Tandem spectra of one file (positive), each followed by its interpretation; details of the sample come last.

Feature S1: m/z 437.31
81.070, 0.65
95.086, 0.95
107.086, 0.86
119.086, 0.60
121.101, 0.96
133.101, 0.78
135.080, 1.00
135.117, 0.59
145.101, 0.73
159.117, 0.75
Low-mass fragments fit 135.080 C9H11O+, 119.086 C9H11+, 107.086 C8H11+, 95.086 C7H11+, 81.070 C6H9+. No confident formula. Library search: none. Retention time: 3.6 min.

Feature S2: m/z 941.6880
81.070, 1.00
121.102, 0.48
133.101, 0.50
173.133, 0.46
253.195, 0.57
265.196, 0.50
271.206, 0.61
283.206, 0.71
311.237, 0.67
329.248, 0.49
Low-mass fragments fit 81.070 C6H9+. No confident formula. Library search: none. Retention time: 3.6 min.

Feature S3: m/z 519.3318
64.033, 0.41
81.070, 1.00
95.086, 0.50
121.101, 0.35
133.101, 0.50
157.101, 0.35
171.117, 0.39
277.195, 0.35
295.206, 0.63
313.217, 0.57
Low-mass fragments fit 171.117 C13H15+, 157.101 C12H13+, 95.086 C7H11+, 81.070 C6H9+. No confident formula. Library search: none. Retention time: 3.2 min.

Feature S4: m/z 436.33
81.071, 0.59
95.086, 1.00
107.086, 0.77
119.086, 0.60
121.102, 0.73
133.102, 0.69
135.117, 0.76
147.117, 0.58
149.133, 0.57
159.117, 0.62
Ion formula probably C30H43O2+. What was isolated is the M+1 isotope of that ion. Estimated probability 0.80. Retention time: 2.9 min.

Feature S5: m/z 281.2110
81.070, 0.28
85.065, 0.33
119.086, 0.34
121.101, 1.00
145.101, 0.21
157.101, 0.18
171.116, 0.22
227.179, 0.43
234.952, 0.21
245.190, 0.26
Low-mass fragments fit 119.086 C9H11+, 85.065 C5H9O+, 81.070 C6H9+. No confident formula. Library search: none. Retention time: 2.8 min.

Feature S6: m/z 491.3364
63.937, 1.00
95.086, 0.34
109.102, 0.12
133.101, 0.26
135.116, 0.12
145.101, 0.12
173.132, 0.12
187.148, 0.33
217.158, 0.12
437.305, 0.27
Low-mass fragments fit 109.102 C8H13+, 95.086 C7H11+. No confident formula. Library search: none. Retention time: 3.2 min.

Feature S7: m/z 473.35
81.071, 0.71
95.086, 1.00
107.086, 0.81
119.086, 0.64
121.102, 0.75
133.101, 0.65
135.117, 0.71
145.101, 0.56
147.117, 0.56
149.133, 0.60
Low-mass fragments fit 119.086 C9H11+, 107.086 C8H11+, 95.086 C7H11+, 81.071 C6H9+. No confident formula. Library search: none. Retention time: 2.9 min.

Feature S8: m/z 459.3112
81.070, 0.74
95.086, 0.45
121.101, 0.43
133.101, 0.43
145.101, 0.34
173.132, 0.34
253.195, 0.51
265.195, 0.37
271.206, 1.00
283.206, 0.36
Low-mass fragments fit 95.086 C7H11+, 81.070 C6H9+. No confident formula. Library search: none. Retention time: 3.6 min.

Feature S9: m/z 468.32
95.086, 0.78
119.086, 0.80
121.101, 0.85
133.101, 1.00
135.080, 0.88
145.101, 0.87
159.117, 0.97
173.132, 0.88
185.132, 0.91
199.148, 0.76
Low-mass fragments fit 135.080 C9H11O+, 119.086 C9H11+, 95.086 C7H11+. No confident formula. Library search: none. Retention time: 3.5 min.

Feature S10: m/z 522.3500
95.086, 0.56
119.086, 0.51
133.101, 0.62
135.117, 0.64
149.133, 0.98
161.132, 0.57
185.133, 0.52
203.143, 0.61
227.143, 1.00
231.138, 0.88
Low-mass fragments fit 119.086 C9H11+, 95.086 C7H11+. No confident formula. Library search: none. Retention time: 2.9 min.

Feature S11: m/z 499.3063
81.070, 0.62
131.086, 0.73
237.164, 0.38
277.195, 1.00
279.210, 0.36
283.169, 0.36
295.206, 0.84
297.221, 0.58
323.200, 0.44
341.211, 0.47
Low-mass fragments fit 81.070 C6H9+. No confident formula. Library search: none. Retention time: 3.5 min.

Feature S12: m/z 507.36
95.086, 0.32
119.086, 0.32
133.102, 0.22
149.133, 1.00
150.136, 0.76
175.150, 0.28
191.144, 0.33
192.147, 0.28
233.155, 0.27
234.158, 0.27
Ion formula probably C30H49O6+. What was isolated is the M+2 isotope of that ion. Estimated probability 0.70. Retention time: 3.6 min.

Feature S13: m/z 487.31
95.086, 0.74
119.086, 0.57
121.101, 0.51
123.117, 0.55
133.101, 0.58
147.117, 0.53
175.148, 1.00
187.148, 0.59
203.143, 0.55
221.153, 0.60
Low-mass fragments fit 119.086 C9H11+, 95.086 C7H11+. No confident formula. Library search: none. Retention time: 2.8 min.

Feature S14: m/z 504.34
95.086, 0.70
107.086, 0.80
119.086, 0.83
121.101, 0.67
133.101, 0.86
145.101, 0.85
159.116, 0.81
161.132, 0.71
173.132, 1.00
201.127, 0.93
Ion formula probably C30H47O6+. What was isolated is the M+1 isotope of that ion. Estimated probability 0.70. Retention time: 2.8 min.

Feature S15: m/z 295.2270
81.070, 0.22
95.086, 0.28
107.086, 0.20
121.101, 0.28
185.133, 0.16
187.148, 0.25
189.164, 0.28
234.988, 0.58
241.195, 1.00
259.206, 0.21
Low-mass fragments fit 107.086 C8H11+, 95.086 C7H11+, 81.070 C6H9+. No confident formula. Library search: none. Retention time: 3.0 min.

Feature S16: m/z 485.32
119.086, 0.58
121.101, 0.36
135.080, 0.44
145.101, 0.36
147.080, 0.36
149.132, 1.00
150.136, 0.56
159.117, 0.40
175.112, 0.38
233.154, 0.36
Low-mass fragments fit 119.086 C9H11+. No confident formula. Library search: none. Retention time: 2.8 min.

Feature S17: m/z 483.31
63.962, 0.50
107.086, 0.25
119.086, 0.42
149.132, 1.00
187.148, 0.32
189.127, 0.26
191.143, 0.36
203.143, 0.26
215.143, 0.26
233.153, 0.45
Low-mass fragments fit 119.086 C9H11+, 107.086 C8H11+. No confident formula. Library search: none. Retention time: 2.8 min.

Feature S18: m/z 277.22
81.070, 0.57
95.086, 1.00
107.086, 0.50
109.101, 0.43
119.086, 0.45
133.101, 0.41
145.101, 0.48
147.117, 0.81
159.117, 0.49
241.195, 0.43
No confident formula. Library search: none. Retention time: 2.9 min.

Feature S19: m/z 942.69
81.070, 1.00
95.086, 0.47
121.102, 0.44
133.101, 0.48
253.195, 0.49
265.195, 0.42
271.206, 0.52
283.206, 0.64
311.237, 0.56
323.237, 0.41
Low-mass fragments fit 95.086 C7H11+, 81.070 C6H9+. No confident formula. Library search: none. Retention time: 3.6 min.

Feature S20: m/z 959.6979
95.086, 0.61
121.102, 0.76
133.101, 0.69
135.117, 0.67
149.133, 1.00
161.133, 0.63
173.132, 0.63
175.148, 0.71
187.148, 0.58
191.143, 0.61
Low-mass fragments fit 95.086 C7H11+. No confident formula. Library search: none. Retention time: 2.9 min.

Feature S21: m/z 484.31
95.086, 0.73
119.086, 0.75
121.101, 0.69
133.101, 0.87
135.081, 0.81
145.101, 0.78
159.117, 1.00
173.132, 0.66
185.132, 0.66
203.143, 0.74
Low-mass fragments fit 135.081 C9H11O+, 119.086 C9H11+, 95.086 C7H11+. No confident formula. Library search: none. Retention time: 3.3 min.

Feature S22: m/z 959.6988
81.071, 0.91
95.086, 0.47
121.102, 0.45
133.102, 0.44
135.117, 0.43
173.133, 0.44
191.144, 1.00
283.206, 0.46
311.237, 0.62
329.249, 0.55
Low-mass fragments fit 95.086 C7H11+, 81.071 C6H9+. No confident formula. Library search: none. Retention time: 3.6 min.

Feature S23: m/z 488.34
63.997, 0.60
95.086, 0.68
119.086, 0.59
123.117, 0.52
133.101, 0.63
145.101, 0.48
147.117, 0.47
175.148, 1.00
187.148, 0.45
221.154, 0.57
Low-mass fragments fit 119.086 C9H11+, 95.086 C7H11+. No confident formula. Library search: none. Retention time: 2.8 min.

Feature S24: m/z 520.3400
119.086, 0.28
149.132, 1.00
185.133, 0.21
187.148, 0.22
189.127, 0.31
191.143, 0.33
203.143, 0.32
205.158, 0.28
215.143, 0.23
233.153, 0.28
Low-mass fragments fit 119.086 C9H11+. No confident formula. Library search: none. Retention time: 2.8 min.

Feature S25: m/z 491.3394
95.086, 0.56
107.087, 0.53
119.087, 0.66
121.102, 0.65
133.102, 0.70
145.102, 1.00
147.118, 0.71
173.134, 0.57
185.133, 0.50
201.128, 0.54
Low-mass fragments fit 95.086 C7H11+. No confident formula. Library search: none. Retention time: 3.6 min.

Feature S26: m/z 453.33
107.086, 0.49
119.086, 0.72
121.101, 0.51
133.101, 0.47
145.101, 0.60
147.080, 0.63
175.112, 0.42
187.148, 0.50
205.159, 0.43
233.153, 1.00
Low-mass fragments fit 119.086 C9H11+, 107.086 C8H11+. No confident formula. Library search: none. Retention time: 3.5 min.

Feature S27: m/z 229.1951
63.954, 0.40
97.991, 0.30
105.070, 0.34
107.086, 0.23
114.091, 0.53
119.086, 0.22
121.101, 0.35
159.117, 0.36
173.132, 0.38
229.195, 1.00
Low-mass fragments fit 119.086 C9H11+, 107.086 C8H11+, 105.070 C8H9+. No confident formula. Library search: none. Retention time: 2.9 min.

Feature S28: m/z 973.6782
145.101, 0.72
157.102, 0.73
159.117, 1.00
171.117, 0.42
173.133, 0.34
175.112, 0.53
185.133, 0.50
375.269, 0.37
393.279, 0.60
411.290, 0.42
Low-mass fragments fit 171.117 C13H15+, 157.102 C12H13+. No confident formula. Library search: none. Retention time: 3.0 min.

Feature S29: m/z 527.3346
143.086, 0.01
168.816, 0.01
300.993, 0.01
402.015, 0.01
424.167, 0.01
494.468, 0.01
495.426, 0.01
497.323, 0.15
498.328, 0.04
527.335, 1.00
No confident formula. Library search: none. Retention time: 3.0 min.

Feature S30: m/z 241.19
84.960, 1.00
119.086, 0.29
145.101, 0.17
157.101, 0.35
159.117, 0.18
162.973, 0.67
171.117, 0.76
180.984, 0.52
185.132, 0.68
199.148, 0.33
No confident formula. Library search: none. Retention time: 3.1 min.

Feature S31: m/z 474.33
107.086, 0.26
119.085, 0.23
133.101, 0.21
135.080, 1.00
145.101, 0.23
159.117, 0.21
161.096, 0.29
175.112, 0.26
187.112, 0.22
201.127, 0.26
Ion formula probably C29H45O5+. What was isolated is the M+1 isotope of that ion. Estimated probability 0.84. Retention time: 3.3 min.

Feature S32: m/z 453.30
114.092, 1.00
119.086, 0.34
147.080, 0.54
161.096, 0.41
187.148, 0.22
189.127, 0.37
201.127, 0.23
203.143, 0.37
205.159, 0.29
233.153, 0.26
Low-mass fragments fit 119.086 C9H11+, 114.092 C6H12NO+. No confident formula. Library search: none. Retention time: 2.8 min.

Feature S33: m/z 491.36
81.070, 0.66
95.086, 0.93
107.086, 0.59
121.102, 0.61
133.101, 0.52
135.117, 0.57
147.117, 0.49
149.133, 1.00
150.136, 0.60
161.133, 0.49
Low-mass fragments fit 107.086 C8H11+, 95.086 C7H11+, 81.070 C6H9+. No confident formula. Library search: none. Retention time: 2.9 min.

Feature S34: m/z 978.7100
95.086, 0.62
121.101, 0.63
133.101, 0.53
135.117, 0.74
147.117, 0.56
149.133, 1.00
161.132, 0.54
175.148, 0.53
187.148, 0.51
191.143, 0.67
Low-mass fragments fit 95.086 C7H11+. No confident formula. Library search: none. Retention time: 2.9 min.

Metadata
Organism: Euphorbiaceae
Acquired on: Q-Exactive Plus
Preparation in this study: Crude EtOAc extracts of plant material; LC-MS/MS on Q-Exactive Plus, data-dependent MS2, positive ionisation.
Sample metadata: material: plant crude extract; extract: ethyl acetate; method: Q-Exactive Plus, ddMS2, positive mode; setting: New Caledonia
Dataset: New Caledonian Euphorbiaceae part2
